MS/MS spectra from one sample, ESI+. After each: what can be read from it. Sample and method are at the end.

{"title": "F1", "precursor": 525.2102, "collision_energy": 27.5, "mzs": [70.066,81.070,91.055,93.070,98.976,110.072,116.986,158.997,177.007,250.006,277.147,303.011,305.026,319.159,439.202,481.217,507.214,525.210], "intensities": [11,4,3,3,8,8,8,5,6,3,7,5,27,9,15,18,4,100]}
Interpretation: By mass alone: 110.072 C5H8N3+, 93.070 C7H9+, 81.070 C6H9+.

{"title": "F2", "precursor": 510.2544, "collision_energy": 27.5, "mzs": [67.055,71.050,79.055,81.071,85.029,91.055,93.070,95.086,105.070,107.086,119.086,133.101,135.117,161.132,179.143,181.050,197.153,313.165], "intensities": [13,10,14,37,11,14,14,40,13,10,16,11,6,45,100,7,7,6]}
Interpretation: Likely formula C22H36O12 ([M+NH4]+, ion C22H40NO12+). (p = 0.81).
Assigned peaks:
- 67.055 = C5H7+
- 71.050 = C4H7O+
- 79.055 = C6H7+
- 81.071 = C6H9+
- 85.029 = C4H5O2+
- 91.055 = C7H7+
- 93.070 = C7H9+
- 95.086 = C7H11+
- 105.070 = C8H9+
- 107.086 = C8H11+
- 119.086 = C9H11+
- 133.101 = C10H13+
- 135.117 = C10H15+
- 161.132 = C12H17+
- 179.143 = C12H19O+
- 181.050 = C9H9O4+
- 197.153 = C12H21O2+
- 313.165 = C16H25O6+ (loss of C6H15NO6)

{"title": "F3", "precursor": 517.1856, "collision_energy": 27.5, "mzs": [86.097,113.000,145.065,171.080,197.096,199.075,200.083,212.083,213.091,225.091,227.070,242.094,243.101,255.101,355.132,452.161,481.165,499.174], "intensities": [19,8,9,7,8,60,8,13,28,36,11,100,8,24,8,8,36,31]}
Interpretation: Losses from the precursor: 2 H2O to 481.165. By mass alone: 86.097 C5H12N+.

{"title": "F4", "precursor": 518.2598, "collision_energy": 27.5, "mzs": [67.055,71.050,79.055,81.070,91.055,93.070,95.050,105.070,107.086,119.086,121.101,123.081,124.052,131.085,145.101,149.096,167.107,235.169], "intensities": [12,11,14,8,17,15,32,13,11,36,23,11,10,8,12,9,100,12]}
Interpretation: Likely formula C24H36O11 ([M+NH4]+, ion C24H40NO11+). (p = 0.87).
Assigned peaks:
- 67.055 = C5H7+
- 71.050 = C4H7O+
- 79.055 = C6H7+
- 81.070 = C6H9+
- 91.055 = C7H7+
- 93.070 = C7H9+
- 95.050 = C6H7O+
- 105.070 = C8H9+
- 107.086 = C8H11+
- 119.086 = C9H11+
- 121.101 = C9H13+
- 123.081 = C8H11O+
- 131.085 = C10H11+
- 145.101 = C11H13+
- 149.096 = C10H13O+
- 167.107 = C10H15O2+
- 235.169 = C15H23O2+

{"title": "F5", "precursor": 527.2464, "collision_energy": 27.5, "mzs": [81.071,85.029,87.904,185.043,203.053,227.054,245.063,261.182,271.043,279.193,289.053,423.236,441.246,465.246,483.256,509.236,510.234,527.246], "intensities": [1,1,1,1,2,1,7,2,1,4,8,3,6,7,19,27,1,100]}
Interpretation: Likely formula C24H40O11 ([M+Na]+, ion C24H40NaO11+). (p = 0.73).
Assigned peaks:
- 185.043 = C6H10NaO5+
- 203.053 = C6H12NaO6+
- 227.054 = C8H12NaO6+
- 245.063 = C8H14NaO7+
- 261.182 = C15H26NaO2+
- 279.193 = C15H28NaO3+
- 289.053 = C9H14NaO9+
- 423.236 = C21H36NaO7+ (loss of C3H4O4)
- 441.246 = C21H38NaO8+ (loss of C3H2O3)
- 465.246 = C23H38NaO8+ (loss of CH2O3)
- 483.256 = C23H40NaO9+ (loss of CO2)
- 509.236 = C24H38NaO10+ (loss of H2O)
- 527.246 = precursor

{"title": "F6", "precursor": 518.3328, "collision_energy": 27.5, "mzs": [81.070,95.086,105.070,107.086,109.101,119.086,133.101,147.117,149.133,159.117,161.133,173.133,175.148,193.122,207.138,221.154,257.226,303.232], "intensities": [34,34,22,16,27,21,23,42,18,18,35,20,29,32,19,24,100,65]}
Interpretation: Tentative composition C26H48NO9+. The call may need more than this one scan. (p = 0.62).
Assigned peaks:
- 81.070 = C6H9+
- 95.086 = C7H11+
- 105.070 = C8H9+
- 107.086 = C8H11+
- 109.101 = C8H13+
- 119.086 = C9H11+
- 133.101 = C10H13+
- 147.117 = C11H15+
- 149.133 = C11H17+
- 159.117 = C12H15+
- 161.133 = C12H17+
- 173.133 = C13H17+
- 175.148 = C13H19+
- 193.122 = C12H17O2+
- 207.138 = C13H19O2+
- 221.154 = C14H21O2+
- 257.226 = C19H29+

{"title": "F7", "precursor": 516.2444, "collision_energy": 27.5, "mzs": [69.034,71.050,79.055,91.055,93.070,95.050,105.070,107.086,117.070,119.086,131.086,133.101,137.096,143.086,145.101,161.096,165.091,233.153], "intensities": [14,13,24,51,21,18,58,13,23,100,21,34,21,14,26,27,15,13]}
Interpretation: Tentative composition C24H38NO11+. (p = 0.84).
Assigned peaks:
- 69.034 = C4H5O+
- 71.050 = C4H7O+
- 79.055 = C6H7+
- 91.055 = C7H7+
- 93.070 = C7H9+
- 95.050 = C6H7O+
- 105.070 = C8H9+
- 107.086 = C8H11+
- 117.070 = C9H9+
- 119.086 = C9H11+
- 131.086 = C10H11+
- 133.101 = C10H13+
- 137.096 = C9H13O+
- 143.086 = C11H11+
- 145.101 = C11H13+
- 161.096 = C11H13O+
- 165.091 = C10H13O2+
- 233.153 = C15H21O2+

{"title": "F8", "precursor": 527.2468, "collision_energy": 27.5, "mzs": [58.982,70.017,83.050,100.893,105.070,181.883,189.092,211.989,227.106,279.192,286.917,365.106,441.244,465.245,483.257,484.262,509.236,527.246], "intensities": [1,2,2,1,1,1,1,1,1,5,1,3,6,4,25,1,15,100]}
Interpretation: Likely formula C24H40O11 ([M+Na]+, ion C24H40NaO11+). (p = 0.71).
Assigned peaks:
- 83.050 = C5H7O+
- 105.070 = C8H9+
- 189.092 = C12H13O2+
- 227.106 = C13H16NaO2+
- 365.106 = C12H22NaO11+ (loss of C12H18)
- 465.245 = C23H38NaO8+ (loss of CH2O3)
- 483.257 = C23H40NaO9+ (loss of CO2)
- 509.236 = C24H38NaO10+ (loss of H2O)
- 527.246 = precursor

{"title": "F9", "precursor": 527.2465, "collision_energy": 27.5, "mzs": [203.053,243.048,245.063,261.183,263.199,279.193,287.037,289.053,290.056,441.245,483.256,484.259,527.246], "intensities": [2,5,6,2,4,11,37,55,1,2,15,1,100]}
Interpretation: Likely formula C24H40O11 ([M+Na]+, ion C24H40NaO11+). (p = 0.89).
Assigned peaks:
- 243.048 = C8H12NaO7+
- 245.063 = C8H14NaO7+
- 263.199 = C15H28NaO2+
- 279.193 = C15H28NaO3+
- 287.037 = C9H12NaO9+
- 289.053 = C9H14NaO9+
- 483.256 = C23H40NaO9+ (loss of CO2)
- 527.246 = precursor

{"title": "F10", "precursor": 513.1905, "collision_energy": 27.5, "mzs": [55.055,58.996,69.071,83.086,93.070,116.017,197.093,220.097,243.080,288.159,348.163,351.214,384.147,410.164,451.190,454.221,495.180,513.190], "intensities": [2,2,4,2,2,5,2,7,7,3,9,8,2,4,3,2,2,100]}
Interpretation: Losses from the precursor: H2O to 495.180. Ranked ion formulas (unconfirmed): C23H33N2O9S+, score 0.65. If right, neutral C23H32N2O9S, [M+H]+. Assuming C23H33N2O9S+: fragment formulas: 495.180 C23H31N2O8S+, 451.190 C22H31N2O6S+, 410.164 C20H28NO6S+, 348.163 C19H26NO3S+, 288.159 C17H22NO3+, 243.080 C10H15N2O3S+, 220.097 C12H14NO3+, 197.093 C9H13N2O3+, 116.017 C4H6NOS+, 93.070 C7H9+, 83.086 C6H11+, 69.071 C5H9+, 58.996 C2H3S+, 55.055 C4H7+.

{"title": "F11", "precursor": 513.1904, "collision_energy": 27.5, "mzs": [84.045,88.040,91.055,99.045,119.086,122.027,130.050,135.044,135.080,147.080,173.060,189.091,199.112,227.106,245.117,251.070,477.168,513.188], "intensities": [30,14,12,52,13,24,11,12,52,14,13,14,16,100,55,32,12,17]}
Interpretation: Ranked ion formulas (unconfirmed): C23H33N2O9S+, score 0.64. If right, neutral C23H32N2O9S, [M+H]+. Assuming C23H33N2O9S+: peaks explained: 477.168 C23H29N2O7S+, 245.117 C15H17O3+, 199.112 C14H15O+, 189.091 C12H13O2+, 173.060 C11H9O2+, 147.080 C10H11O+, 135.080 C9H11O+, 135.044 C8H7O2+, 130.050 C5H8NO3+, 122.027 C3H8NO2S+, 119.086 C9H11+, 99.045 C5H7O2+, 91.055 C7H7+, 88.040 C3H6NO2+, 84.045 C4H6NO+.

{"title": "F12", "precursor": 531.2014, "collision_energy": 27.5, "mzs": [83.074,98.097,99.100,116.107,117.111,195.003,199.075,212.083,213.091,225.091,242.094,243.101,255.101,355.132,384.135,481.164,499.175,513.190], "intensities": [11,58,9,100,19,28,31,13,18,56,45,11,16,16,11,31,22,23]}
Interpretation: Likely formula C31H30O8 ([M+H]+, ion C31H31O8+). (p = 0.75).
Assigned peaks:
- 199.075 = C13H11O2+
- 212.083 = C14H12O2+•
- 213.091 = C14H13O2+
- 225.091 = C15H13O2+
- 242.094 = C15H14O3+•
- 243.101 = C15H15O3+
- 255.101 = C16H15O3+
- 355.132 = C24H19O3+ (loss of C7H12O5)
- 384.135 = C25H20O4+•
- 481.164 = C30H25O6+ (loss of CH6O2)
- 499.175 = C30H27O7+ (loss of CH4O)
- 513.190 = C31H29O7+ (loss of H2O)

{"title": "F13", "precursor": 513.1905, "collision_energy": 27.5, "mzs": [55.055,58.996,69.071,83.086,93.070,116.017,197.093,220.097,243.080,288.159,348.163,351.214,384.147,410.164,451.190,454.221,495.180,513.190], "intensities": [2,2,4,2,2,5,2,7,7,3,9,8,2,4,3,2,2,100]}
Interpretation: Losses from the precursor: H2O to 495.180. Ranked ion formulas (unconfirmed): C23H33N2O9S+, score 0.65. If right, neutral C23H32N2O9S, [M+H]+. Assuming C23H33N2O9S+: main product ions: 495.180 C23H31N2O8S+, 451.190 C22H31N2O6S+, 410.164 C20H28NO6S+, 348.163 C19H26NO3S+, 288.159 C17H22NO3+, 243.080 C10H15N2O3S+, 220.097 C12H14NO3+, 197.093 C9H13N2O3+, 116.017 C4H6NOS+, 93.070 C7H9+, 83.086 C6H11+, 69.071 C5H9+, 58.996 C2H3S+, 55.055 C4H7+.

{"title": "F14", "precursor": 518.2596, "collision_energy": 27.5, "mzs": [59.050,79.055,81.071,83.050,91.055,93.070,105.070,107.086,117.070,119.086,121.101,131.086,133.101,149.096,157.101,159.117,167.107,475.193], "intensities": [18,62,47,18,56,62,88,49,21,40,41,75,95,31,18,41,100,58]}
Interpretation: Likely formula C24H36O11 ([M+NH4]+, ion C24H40NO11+). (p = 0.89).
Assigned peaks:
- 59.050 = C3H7O+
- 79.055 = C6H7+
- 81.071 = C6H9+
- 83.050 = C5H7O+
- 91.055 = C7H7+
- 93.070 = C7H9+
- 105.070 = C8H9+
- 107.086 = C8H11+
- 117.070 = C9H9+
- 119.086 = C9H11+
- 121.101 = C9H13+
- 131.086 = C10H11+
- 133.101 = C10H13+
- 149.096 = C10H13O+
- 157.101 = C12H13+
- 159.117 = C12H15+
- 167.107 = C10H15O2+

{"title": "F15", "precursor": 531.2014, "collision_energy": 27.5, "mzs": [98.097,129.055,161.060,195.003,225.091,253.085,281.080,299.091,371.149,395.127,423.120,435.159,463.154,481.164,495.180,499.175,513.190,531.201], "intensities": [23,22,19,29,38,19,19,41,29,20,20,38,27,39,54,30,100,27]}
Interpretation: Tentative composition C31H31O8+. (p = 0.81).
Assigned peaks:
- 129.055 = C6H9O3+
- 161.060 = C10H9O2+
- 225.091 = C15H13O2+
- 253.085 = C16H13O3+
- 371.149 = C21H23O6+ (loss of C10H8O2)
- 395.127 = C26H19O4+ (loss of C5H12O4)
- 435.159 = C29H23O4+ (loss of C2H8O4)
- 463.154 = C30H23O5+ (loss of CH8O3)
- 481.164 = C30H25O6+ (loss of CH6O2)
- 495.180 = C31H27O6+ (loss of 2 H2O)
- 499.175 = C30H27O7+ (loss of CH4O)
- 513.190 = C31H29O7+ (loss of H2O)
- 531.201 = precursor

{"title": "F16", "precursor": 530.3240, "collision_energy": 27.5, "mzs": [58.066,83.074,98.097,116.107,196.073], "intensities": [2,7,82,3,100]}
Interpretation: Ranked ion formulas (unconfirmed): C27H49NO7P+, score 0.65. If right, neutral C27H48NO7P, [M+H]+. Assuming C27H49NO7P+: fragments: 196.073 C6H15NO4P+, 98.097 C6H12N+.

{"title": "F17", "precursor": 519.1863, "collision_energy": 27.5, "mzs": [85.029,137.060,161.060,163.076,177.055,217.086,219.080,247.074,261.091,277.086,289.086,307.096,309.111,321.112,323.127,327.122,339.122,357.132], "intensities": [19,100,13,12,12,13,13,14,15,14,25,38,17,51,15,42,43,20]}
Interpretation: [M+H]+ of C26H30O11; a weak lead is COc1cc(C2Oc3c(OC)cc(C=CC=O)cc3C2COC2OC(CO)C(O)C(O)C2O)ccc1O or something close to it. (p = 0.51).
Ranked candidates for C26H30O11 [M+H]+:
- COc1cc(C2Oc3c(OC)cc(C=CC=O)cc3C2COC2OC(CO)C(O)C(O)C2O)ccc1O 0.20
- something else 0.80
Assigned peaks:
- 85.029 = C4H5O2+
- 137.060 = C8H9O2+
- 161.060 = C10H9O2+
- 163.076 = C10H11O2+
- 177.055 = C10H9O3+
- 217.086 = C13H13O3+
- 219.080 = C16H11O+
- 261.091 = C18H13O2+
- 277.086 = C18H13O3+
- 307.096 = C19H15O4+
- 321.112 = C20H17O4+ (loss of C6H14O7)
- 323.127 = C20H19O4+ (loss of C6H12O7)
- 327.122 = C19H19O5+ (loss of C7H12O6)
- 339.122 = C20H19O5+ (loss of C6H12O6)

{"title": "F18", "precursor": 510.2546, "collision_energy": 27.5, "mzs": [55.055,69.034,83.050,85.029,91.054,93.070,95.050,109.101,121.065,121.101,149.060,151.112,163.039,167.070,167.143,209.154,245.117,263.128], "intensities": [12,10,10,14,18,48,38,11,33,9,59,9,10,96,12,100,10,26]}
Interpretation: Tentative composition C22H40NO12+. (p = 0.83).
Assigned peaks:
- 55.055 = C4H7+
- 69.034 = C4H5O+
- 83.050 = C5H7O+
- 85.029 = C4H5O2+
- 91.054 = C7H7+
- 93.070 = C7H9+
- 95.050 = C6H7O+
- 109.101 = C8H13+
- 121.065 = C8H9O+
- 121.101 = C9H13+
- 149.060 = C9H9O2+
- 151.112 = C10H15O+
- 163.039 = C9H7O3+
- 167.070 = C9H11O3+
- 167.143 = C11H19O+
- 209.154 = C13H21O2+
- 245.117 = C15H17O3+
- 263.128 = C15H19O4+

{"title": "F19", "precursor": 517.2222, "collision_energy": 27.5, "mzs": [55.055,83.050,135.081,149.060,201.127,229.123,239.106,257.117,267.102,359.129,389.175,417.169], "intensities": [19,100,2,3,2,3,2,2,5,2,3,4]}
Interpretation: Tentative composition C31H33O7+. (p = 0.83).
Assigned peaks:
- 55.055 = C4H7+
- 83.050 = C5H7O+
- 267.102 = C17H15O3+

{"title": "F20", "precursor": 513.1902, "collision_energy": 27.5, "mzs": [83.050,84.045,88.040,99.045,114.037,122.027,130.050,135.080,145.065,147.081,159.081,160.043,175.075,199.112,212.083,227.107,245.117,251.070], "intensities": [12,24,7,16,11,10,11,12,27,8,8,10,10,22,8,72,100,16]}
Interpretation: By mass alone: 135.080 C9H11O+, 130.050 C5H8NO3+, 99.045 C5H7O2+, 88.040 C3H6NO2+, 84.045 C4H6NO+, 83.050 C5H7O+. Ranked ion formulas (unconfirmed): C23H33N2O9S+, score 0.44.

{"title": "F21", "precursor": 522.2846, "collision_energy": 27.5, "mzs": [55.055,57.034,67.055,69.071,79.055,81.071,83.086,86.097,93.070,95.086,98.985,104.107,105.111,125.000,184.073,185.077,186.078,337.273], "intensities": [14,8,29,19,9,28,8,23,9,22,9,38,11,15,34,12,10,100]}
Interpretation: A weak lead: LPS 18:2, C24H44NO9P, [M+H]+. (p = 0.52).
Assigned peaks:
- 55.055 = C4H7+
- 57.034 = C3H5O+
- 67.055 = C5H7+
- 69.071 = C5H9+
- 79.055 = C6H7+
- 81.071 = C6H9+
- 83.086 = C6H11+
- 86.097 = C5H12N+
- 93.070 = C7H9+
- 95.086 = C7H11+
- 98.985 = H4O4P+
- 104.107 = C5H14NO+
- 125.000 = C2H6O4P+
- 184.073 = C5H15NO4P+
- 337.273 = C21H37O3+ (loss of C3H8NO6P)

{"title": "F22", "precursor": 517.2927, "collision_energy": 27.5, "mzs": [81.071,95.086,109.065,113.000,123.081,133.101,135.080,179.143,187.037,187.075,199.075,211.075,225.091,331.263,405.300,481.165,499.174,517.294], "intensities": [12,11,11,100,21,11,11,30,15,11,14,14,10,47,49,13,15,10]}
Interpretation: Tentative composition C26H46O8P+. (p = 0.67).
Assigned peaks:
- 81.071 = C6H9+
- 95.086 = C7H11+
- 109.065 = C7H9O+
- 113.000 = CH6O4P+
- 123.081 = C8H11O+
- 133.101 = C10H13+
- 135.080 = C9H11O+
- 179.143 = C12H19O+
- 187.037 = C4H12O6P+
- 187.075 = C12H11O2+
- 199.075 = C13H11O2+
- 211.075 = C14H11O2+
- 225.091 = C15H13O2+
- 331.263 = C22H35O2+ (loss of C4H11O6P)
- 405.300 = C25H41O4+ (loss of CH5O4P)
- 517.294 = precursor

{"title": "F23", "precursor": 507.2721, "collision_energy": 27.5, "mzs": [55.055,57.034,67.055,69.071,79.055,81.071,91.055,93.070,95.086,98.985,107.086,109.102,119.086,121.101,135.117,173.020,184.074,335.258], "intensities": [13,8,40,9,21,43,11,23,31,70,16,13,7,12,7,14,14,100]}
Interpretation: Probably LPG 18:3, C24H43O9P, as [M+H]+. (p = 0.88).
Assigned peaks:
- 55.055 = C4H7+
- 57.034 = C3H5O+
- 67.055 = C5H7+
- 69.071 = C5H9+
- 79.055 = C6H7+
- 81.071 = C6H9+
- 91.055 = C7H7+
- 93.070 = C7H9+
- 95.086 = C7H11+
- 98.985 = H4O4P+
- 107.086 = C8H11+
- 109.102 = C8H13+
- 119.086 = C9H11+
- 121.101 = C9H13+
- 135.117 = C10H15+
- 173.020 = C3H10O6P+
- 184.074 = C9H12O4+•
- 335.258 = C21H35O3+ (loss of C3H9O6P)

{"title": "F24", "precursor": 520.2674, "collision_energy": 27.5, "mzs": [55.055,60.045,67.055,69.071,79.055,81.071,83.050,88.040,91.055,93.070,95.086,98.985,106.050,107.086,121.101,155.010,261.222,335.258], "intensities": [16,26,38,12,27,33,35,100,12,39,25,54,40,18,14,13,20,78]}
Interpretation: Probably LPS 18:3, C24H42NO9P, as [M+H]+. (p = 0.75).
Assigned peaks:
- 55.055 = C4H7+
- 60.045 = C2H6NO+
- 67.055 = C5H7+
- 69.071 = C5H9+
- 79.055 = C6H7+
- 81.071 = C6H9+
- 83.050 = C5H7O+
- 88.040 = C3H6NO2+
- 91.055 = C7H7+
- 93.070 = C7H9+
- 95.086 = C7H11+
- 98.985 = H4O4P+
- 106.050 = C3H8NO3+
- 107.086 = C8H11+
- 121.101 = C9H13+
- 155.010 = C3H8O5P+
- 261.222 = C18H29O+
- 335.258 = C21H35O3+ (loss of C3H8NO6P)

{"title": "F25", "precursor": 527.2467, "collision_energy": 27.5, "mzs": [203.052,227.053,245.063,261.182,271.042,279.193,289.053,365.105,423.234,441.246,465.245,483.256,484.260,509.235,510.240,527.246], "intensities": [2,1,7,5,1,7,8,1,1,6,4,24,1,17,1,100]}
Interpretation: Likely formula C24H40O11 ([M+Na]+, ion C24H40NaO11+). (p = 0.73).
Assigned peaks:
- 203.052 = C6H12NaO6+
- 245.063 = C8H14NaO7+
- 261.182 = C15H26NaO2+
- 279.193 = C15H28NaO3+
- 289.053 = C9H14NaO9+
- 441.246 = C21H38NaO8+ (loss of C3H2O3)
- 465.245 = C23H38NaO8+ (loss of CH2O3)
- 483.256 = C23H40NaO9+ (loss of CO2)
- 509.235 = C24H38NaO10+ (loss of H2O)
- 527.246 = precursor

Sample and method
Source given for the study: Leonurus japonicus
Instrument: Q Exactive
Title: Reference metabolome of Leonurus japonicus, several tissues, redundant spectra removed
